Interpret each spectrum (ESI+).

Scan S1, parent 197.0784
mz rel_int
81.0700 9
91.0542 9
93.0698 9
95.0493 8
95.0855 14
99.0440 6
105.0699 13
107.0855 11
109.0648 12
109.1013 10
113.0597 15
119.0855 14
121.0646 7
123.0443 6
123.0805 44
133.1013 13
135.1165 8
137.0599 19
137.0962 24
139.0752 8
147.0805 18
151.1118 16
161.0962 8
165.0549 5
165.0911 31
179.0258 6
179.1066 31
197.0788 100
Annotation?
Best ion formula, uncertain: C8H14NaO4+. A better scan would help confirm this. tR 5.9 min.
Peak formulas, by exact mass: 81.0700: C6H9+ loss of C2H5NaO4 | 91.0542: C7H7+ loss of CH7NaO4 | 93.0698: C7H9+ loss of CH5NaO4 | 95.0493: C6H7O+ loss of C2H7NaO3 | 95.0855: C7H11+ loss of CH3NaO4 | 99.0440: C5H7O2+ loss of C3H7NaO2 | 105.0699: C8H9+ loss of H5NaO4 | 109.0648: C7H9O+ loss of CH5NaO3 | 113.0597: C6H9O2+ loss of C2H5NaO2 | 121.0646: C8H9O+ loss of H5NaO3 | 123.0443: C7H7O2+ loss of CH7NaO2 | 123.0805: C8H11O+ loss of H3NaO3 | 137.0599: C8H9O2+ loss of H5NaO2 | 139.0752: C8H11O2+ loss of H3NaO2 | 197.0788: C8H14NaO4+ (precursor)

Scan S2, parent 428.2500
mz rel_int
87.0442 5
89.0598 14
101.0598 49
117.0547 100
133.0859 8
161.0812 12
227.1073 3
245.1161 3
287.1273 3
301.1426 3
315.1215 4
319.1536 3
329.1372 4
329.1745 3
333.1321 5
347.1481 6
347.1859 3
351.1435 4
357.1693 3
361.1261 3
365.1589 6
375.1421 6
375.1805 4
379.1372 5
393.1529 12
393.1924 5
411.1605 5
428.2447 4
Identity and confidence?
Best ion formula, uncertain: C18H38NO10+. A better scan would help confirm this. tR 6.0 min.
Peak formulas, by exact mass: 87.0442: C4H7O2+ | 89.0598: C4H9O2+ | 101.0598: C5H9O2+ | 117.0547: C5H9O3+ | 133.0859: C6H13O3+ | 161.0812: C7H13O4+ | 428.2447: C18H38NO10+ (precursor)

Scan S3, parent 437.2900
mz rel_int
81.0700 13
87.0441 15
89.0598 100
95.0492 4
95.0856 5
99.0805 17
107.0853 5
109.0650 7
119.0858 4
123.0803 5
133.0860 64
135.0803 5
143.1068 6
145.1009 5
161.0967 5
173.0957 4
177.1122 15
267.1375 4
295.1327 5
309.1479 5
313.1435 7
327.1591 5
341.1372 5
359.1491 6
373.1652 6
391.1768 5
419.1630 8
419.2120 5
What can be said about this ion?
Best ion formula, uncertain: C25H41O6+. A better scan would help confirm this. tR 6.0 min.
Peak formulas, by exact mass: 81.0700: C6H9+ | 87.0441: C4H7O2+ | 95.0492: C6H7O+ | 95.0856: C7H11+ | 99.0805: C6H11O+ | 107.0853: C8H11+ | 109.0650: C7H9O+ | 119.0858: C9H11+ | 123.0803: C8H11O+ | 135.0803: C9H11O+ | 143.1068: C8H15O2+ | 145.1009: C11H13+ | 161.0967: C11H13O+ | 173.0957: C12H13O+

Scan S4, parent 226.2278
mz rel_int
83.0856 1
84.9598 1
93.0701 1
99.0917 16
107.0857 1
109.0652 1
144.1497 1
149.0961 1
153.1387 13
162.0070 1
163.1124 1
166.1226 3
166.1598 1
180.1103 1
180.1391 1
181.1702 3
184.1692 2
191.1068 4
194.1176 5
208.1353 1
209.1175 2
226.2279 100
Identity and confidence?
Losses from the precursor: C2H7N to 181.1702. Fragments with one fitting formula: 153.1387 C9H17N2+, 144.1497 C7H18N3+, 99.0917 C5H11N2+, 83.0856 C6H11+. tR 6.0 min.

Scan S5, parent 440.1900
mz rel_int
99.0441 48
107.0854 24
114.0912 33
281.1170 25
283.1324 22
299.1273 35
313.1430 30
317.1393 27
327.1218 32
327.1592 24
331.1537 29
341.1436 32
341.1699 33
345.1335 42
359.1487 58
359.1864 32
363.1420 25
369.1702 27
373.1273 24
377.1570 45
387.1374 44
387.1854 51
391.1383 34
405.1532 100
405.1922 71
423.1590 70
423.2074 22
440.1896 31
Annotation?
The ion is C21H30NO9+. tR 5.9 min.
Peak formulas, by exact mass: 99.0441: C5H7O2+ | 107.0854: C8H11+ | 281.1170: C18H17O3+ loss of C3H13NO6 | 283.1324: C18H19O3+ loss of C3H11NO6 | 299.1273: C18H19O4+ loss of C3H11NO5 | 313.1430: C19H21O4+ loss of C2H9NO5 | 317.1393: C18H21O5+ loss of C3H9NO4 | 327.1592: C20H23O4+ loss of CH7NO5 | 331.1537: C19H23O5+ loss of C2H7NO4 | 345.1335: C19H21O6+ loss of C2H9NO3 | 359.1487: C20H23O6+ loss of CH7NO3 | 373.1273: C20H21O7+ loss of CH9NO2 | 391.1383: C20H23O8+ loss of CH7NO | 440.1896: C21H30NO9+ (precursor)

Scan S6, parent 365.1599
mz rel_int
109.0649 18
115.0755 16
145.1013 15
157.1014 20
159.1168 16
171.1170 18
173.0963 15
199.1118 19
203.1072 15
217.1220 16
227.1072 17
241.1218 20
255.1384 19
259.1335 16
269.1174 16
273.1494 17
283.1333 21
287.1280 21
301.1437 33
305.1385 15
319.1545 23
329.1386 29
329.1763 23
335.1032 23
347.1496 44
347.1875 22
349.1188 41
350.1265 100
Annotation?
Losses from the precursor: H2O to 347.1496, 2 H2O to 329.1386, CH2O2 to 319.1545, CH2O2 + H2O to 301.1437. Fragments with one fitting formula: 171.1170 C13H15+, 159.1168 C12H15+, 157.1014 C12H13+, 145.1013 C11H13+, 115.0755 C6H11O2+, 109.0649 C7H9O+. tR 5.9 min.

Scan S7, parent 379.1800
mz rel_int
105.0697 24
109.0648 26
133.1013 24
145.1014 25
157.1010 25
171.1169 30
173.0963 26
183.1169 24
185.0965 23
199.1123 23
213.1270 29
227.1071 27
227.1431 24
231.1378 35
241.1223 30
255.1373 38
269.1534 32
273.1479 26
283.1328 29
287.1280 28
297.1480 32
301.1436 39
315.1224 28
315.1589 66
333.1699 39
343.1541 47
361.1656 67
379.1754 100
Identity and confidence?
Probably not a sample metabolite as such: calcium adduct ion, CaC16H34NO4Cl+. tR 5.9 min.

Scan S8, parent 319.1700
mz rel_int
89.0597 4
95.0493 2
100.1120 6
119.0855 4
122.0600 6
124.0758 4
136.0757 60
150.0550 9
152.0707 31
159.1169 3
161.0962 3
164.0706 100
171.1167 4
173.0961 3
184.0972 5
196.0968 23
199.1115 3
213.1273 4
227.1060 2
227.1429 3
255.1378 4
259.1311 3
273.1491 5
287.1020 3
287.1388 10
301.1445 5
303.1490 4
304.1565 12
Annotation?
Fragments with one fitting formula: 100.1120 C6H14N+. tR 5.9 min.

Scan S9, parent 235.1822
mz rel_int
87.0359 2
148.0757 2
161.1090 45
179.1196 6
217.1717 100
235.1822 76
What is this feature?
Likely formula C12H27O2P ([M+H]+, ion C12H28O2P+). tR 5.9 min.
Peak formulas, by exact mass: 179.1196: C8H20O2P+ loss of C4H8 | 235.1822: C12H28O2P+ (precursor)

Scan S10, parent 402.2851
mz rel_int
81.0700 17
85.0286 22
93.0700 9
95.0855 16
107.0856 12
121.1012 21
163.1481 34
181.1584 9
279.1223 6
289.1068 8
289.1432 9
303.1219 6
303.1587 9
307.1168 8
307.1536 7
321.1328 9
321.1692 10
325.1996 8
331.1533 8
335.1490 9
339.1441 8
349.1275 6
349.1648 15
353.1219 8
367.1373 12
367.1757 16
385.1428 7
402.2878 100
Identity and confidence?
Formula candidates: C21H40NO6+ (46% of fragment height). Fragments with one fitting formula: 163.1481 C12H19+, 121.1012 C9H13+, 107.0856 C8H11+, 95.0855 C7H11+, 93.0700 C7H9+, 85.0286 C4H5O2+, 81.0700 C6H9+. tR 6.0 min.

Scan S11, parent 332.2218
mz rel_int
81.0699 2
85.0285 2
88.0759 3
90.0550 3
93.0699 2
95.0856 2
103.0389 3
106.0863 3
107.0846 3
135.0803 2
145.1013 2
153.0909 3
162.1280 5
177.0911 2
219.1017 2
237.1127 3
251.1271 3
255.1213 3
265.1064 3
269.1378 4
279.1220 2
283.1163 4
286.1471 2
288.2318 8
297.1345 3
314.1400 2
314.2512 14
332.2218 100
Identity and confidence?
The ion is C20H30NO3+. A better scan would help confirm this. tR 5.9 min.
Peak formulas, by exact mass: 81.0699: C6H9+ | 85.0285: C4H5O2+ | 88.0759: C4H10NO+ | 90.0550: C3H8NO2+ | 93.0699: C7H9+ | 95.0856: C7H11+ | 103.0389: C4H7O3+ | 106.0863: C4H12NO2+ | 135.0803: C9H11O+ loss of C11H19NO2 | 145.1013: C11H13+ loss of C9H17NO3 | 153.0909: C9H13O2+ loss of C11H17NO | 162.1280: C11H16N+ loss of C9H14O3 | 177.0911: C11H13O2+ loss of C9H17NO | 219.1017: C13H15O3+ loss of C7H15N | 288.2318: C19H30NO+ loss of CO2 | 332.2218: C20H30NO3+ (precursor)

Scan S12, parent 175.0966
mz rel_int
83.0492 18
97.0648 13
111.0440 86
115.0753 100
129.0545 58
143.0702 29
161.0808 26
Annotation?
Likely Dimethyl adipate, COC(=O)CCCCC(=O)OC (C8H14O4, [M+H]+). tR 5.9 min.
Peak formulas, by exact mass: 83.0492: C5H7O+ loss of C3H8O3 | 97.0648: C6H9O+ loss of C2H6O3 | 111.0440: C6H7O2+ loss of C2H8O2 | 115.0753: C6H11O2+ loss of C2H4O2 | 129.0545: C6H9O3+ loss of C2H6O | 143.0702: C7H11O3+ loss of CH4O | 161.0808: C7H13O4+ loss of CH2
Possible structures for C8H14O4 [M+H]+ (probability): Dimethyl adipate, COC(=O)CCCCC(=O)OC (0.75) | none of these (0.25)

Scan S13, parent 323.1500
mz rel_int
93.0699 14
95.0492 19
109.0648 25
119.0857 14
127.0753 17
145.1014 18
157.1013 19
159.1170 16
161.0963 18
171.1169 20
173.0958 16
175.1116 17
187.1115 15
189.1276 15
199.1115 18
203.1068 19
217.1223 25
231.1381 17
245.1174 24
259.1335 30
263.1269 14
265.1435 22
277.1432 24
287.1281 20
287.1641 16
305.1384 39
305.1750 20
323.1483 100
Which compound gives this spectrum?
Likely formula C17H22O6 ([M+H]+, ion C17H23O6+). tR 6.0 min.
Peak formulas, by exact mass: 93.0699: C7H9+ | 95.0492: C6H7O+ | 109.0648: C7H9O+ | 119.0857: C9H11+ | 127.0753: C7H11O2+ loss of C10H12O4 | 145.1014: C11H13+ loss of C6H10O6 | 157.1013: C12H13+ loss of C5H10O6 | 159.1170: C12H15+ loss of C5H8O6 | 161.0963: C11H13O+ loss of C6H10O5 | 171.1169: C13H15+ loss of C4H8O6 | 173.0958: C12H13O+ loss of C5H10O5 | 175.1116: C12H15O+ loss of C5H8O5 | 187.1115: C13H15O+ loss of C4H8O5 | 189.1276: C13H17O+ loss of C4H6O5 | 199.1115: C14H15O+ loss of C3H8O5 | 203.1068: C13H15O2+ loss of C4H8O4 | 217.1223: C14H17O2+ loss of C3H6O4 | 231.1381: C15H19O2+ loss of C2H4O4 | 245.1174: C15H17O3+ loss of C2H6O3 | 259.1335: C16H19O3+ loss of CH2O2 + H2O | 265.1435: C15H21O4+ loss of C2H2O2 | 277.1432: C16H21O4+ loss of CH2O2 | 287.1281: C17H19O4+ loss of 2 H2O | 305.1384: C17H21O5+ loss of H2O | 323.1483: C17H23O6+ (precursor)

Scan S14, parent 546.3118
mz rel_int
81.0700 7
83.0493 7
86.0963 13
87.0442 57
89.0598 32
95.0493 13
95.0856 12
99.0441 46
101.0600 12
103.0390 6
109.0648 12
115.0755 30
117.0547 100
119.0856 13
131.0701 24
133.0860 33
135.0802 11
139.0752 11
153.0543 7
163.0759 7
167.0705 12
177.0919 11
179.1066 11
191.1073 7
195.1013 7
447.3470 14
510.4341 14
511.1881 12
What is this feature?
Likely formula C23H44O13 ([M+NH4]+, ion C23H48NO13+). Class: Carboxylic acids and derivatives. A better scan would help confirm this. tR 6.0 min.
Peak formulas, by exact mass: 81.0700: C6H9+ | 83.0493: C5H7O+ | 87.0442: C4H7O2+ | 89.0598: C4H9O2+ | 95.0493: C6H7O+ | 95.0856: C7H11+ | 99.0441: C5H7O2+ | 101.0600: C5H9O2+ | 103.0390: C4H7O3+ | 109.0648: C7H9O+ | 115.0755: C6H11O2+ | 117.0547: C5H9O3+ | 119.0856: C9H11+ | 131.0701: C6H11O3+ | 133.0860: C6H13O3+ | 135.0802: C9H11O+ | 139.0752: C8H11O2+ | 153.0543: C8H9O3+ | 163.0759: C10H11O2+ | 167.0705: C9H11O3+ | 177.0919: C11H13O2+ | 179.1066: C11H15O2+ | 191.1073: C12H15O2+ | 195.1013: C11H15O3+
Possible structures for C23H44O13 [M+NH4]+ (probability): COC(=O)CCOCCOCCOCCOCCOCCOCCOCCOCCOCCC(=O)O (0.15) | COC(=O)CCOCCOCCOCCOCCOCCOCCOCCOCCOCC(=O)OC (0.05) | none of these (0.80)

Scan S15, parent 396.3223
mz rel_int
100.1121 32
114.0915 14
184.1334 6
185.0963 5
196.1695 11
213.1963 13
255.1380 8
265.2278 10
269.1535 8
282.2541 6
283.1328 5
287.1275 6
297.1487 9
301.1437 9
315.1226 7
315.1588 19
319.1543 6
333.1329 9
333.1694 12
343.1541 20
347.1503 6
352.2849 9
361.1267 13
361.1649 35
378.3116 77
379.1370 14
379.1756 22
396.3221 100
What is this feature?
The ion is C22H42N3O3+. A better scan would help confirm this. tR 5.9 min.

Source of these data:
Source given for the study: environmental samples
Mass spectrometer: Q Exactive
Preparation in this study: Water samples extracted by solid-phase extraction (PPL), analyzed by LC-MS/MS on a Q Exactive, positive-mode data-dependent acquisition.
Run details: extract: solid-phase extraction (PPL); material: reef seawater dissolved organic matter (PPL extract); setting: coral reef, Moorea
Dataset: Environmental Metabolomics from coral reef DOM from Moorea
